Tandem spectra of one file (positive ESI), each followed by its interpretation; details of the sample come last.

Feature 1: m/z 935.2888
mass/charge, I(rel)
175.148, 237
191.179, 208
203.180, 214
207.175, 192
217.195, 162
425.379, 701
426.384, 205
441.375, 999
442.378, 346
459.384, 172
Unassigned. Observed at 12.5 min.

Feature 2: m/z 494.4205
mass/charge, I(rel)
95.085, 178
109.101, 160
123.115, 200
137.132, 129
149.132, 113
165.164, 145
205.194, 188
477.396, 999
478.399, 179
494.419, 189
Composition C30H56NO4+; not identified further. This scan alone may not settle the call. Observed at 12.5 min.

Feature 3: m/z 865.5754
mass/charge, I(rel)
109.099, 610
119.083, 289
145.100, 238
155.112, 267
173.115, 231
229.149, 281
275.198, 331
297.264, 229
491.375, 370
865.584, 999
By mass alone: 145.100 C11H13+. Observed at 12.5 min.

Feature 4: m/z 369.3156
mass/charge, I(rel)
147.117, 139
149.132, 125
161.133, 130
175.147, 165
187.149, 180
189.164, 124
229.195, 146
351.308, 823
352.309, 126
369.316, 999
By mass alone: 149.132 C11H17+, 147.117 C11H15+. Observed at 12.6 min.

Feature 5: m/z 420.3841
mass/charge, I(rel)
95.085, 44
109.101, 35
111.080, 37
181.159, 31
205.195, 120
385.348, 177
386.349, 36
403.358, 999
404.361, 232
Ion formula probably C27H50NO2+. This ion alone may not settle the call. Observed at 12.6 min.

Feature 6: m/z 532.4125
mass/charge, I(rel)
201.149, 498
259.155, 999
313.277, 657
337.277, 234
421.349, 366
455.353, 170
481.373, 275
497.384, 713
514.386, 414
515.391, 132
Unassigned. Observed at 12.6 min.

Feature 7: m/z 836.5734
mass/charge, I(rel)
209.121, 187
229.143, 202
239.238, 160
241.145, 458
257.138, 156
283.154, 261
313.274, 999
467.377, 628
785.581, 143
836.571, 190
Unassigned. Observed at 12.6 min.

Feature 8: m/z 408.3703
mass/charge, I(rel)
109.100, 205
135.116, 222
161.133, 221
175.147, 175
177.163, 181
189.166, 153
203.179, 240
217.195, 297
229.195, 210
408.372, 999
Ion formula probably C30H47+. What was isolated is the M+1 isotope of that ion. Observed at 12.6 min.

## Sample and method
Source: Euphorbia segetalis
Acquired on: Maxis II q-TOF
Preparation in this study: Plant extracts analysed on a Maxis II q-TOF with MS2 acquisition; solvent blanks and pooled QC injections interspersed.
Data set: Various plant parts
Tags: Euphorbia, LC-MS
